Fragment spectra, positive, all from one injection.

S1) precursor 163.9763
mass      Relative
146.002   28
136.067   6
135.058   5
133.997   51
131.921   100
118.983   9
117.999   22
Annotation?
Likely inorganic or metal-containing ion. A better scan would help confirm this. Estimated probability 0.74. Elutes at 367 s.

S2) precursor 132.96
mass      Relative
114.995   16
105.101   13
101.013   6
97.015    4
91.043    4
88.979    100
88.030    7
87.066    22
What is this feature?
Likely inorganic or metal-containing ion. A better scan would help confirm this. Estimated probability 0.78. Elutes at 368 s.

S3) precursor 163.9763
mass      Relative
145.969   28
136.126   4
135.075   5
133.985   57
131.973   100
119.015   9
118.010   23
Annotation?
Likely inorganic or metal-containing ion. A better scan would help confirm this. Estimated probability 0.78. Elutes at 368 s.

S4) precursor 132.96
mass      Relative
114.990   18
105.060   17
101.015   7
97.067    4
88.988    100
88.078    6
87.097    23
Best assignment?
Likely inorganic or metal-containing ion. A better scan would help confirm this. Estimated probability 0.78. Elutes at 369 s.

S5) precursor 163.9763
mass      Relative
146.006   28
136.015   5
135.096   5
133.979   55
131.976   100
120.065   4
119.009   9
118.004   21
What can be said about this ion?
Likely inorganic or metal-containing ion. A better scan would help confirm this. Estimated probability 0.78. Elutes at 369 s.

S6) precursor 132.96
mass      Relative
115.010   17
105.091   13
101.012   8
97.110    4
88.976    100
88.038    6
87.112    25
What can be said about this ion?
Likely inorganic or metal-containing ion. A better scan would help confirm this. Estimated probability 0.78. Elutes at 370 s.

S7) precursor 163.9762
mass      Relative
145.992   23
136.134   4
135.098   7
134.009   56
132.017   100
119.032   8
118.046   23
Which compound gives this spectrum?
Likely inorganic or metal-containing ion. A better scan would help confirm this. Estimated probability 0.78. Elutes at 370 s.

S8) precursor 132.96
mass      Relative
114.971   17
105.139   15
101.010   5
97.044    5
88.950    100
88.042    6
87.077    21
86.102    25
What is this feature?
Likely inorganic or metal-containing ion. Estimated probability 0.80. Elutes at 371 s.

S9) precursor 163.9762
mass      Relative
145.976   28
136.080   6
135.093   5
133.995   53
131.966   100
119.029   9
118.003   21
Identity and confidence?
Reads as iron adduct ion (FeC3H8O4+). A better scan would help confirm this. Estimated probability 0.88. Elutes at 371 s.

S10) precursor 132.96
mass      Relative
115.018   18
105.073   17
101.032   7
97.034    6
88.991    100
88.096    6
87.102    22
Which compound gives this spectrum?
Likely inorganic or metal-containing ion. A better scan would help confirm this. Estimated probability 0.78. Elutes at 372 s.

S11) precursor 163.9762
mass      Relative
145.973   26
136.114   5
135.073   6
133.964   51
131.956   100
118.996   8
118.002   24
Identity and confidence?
Reads as iron adduct ion (FeC3H8O4+). A better scan would help confirm this. Estimated probability 0.86. Elutes at 372 s.

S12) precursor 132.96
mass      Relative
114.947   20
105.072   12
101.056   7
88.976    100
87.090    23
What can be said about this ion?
Likely inorganic or metal-containing ion. A better scan would help confirm this. Estimated probability 0.78. Elutes at 373 s.

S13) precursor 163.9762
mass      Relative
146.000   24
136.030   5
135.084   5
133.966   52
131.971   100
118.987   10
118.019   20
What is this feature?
Likely inorganic or metal-containing ion. Estimated probability 0.80. Elutes at 374 s.

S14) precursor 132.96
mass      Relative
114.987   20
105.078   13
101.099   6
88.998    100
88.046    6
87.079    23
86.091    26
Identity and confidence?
Likely inorganic or metal-containing ion. A better scan would help confirm this. Estimated probability 0.78. Elutes at 374 s.

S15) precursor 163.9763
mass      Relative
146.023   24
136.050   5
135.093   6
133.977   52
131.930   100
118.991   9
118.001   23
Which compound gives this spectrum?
Likely inorganic or metal-containing ion. A better scan would help confirm this. Estimated probability 0.78. Elutes at 374 s.

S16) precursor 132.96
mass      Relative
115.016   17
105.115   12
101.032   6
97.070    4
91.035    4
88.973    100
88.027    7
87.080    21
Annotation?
Likely inorganic or metal-containing ion. A better scan would help confirm this. Estimated probability 0.78. Elutes at 375 s.

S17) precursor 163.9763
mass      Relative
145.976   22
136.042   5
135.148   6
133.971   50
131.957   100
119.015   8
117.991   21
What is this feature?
Reads as iron adduct ion (FeC3H8O4+). A better scan would help confirm this. Estimated probability 0.89. Elutes at 376 s.

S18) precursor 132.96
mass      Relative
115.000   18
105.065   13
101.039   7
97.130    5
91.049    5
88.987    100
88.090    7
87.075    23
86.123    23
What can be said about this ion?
Likely inorganic or metal-containing ion. A better scan would help confirm this. Estimated probability 0.78. Elutes at 376 s.

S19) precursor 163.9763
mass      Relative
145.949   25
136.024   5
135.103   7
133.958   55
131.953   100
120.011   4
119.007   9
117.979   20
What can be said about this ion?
Likely inorganic or metal-containing ion. A better scan would help confirm this. Estimated probability 0.78. Elutes at 377 s.

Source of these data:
Species: Homo sapiens
MS platform: LTQ Orbitrap Velos (Thermo Scientific)
Material: maternal plasma
Title: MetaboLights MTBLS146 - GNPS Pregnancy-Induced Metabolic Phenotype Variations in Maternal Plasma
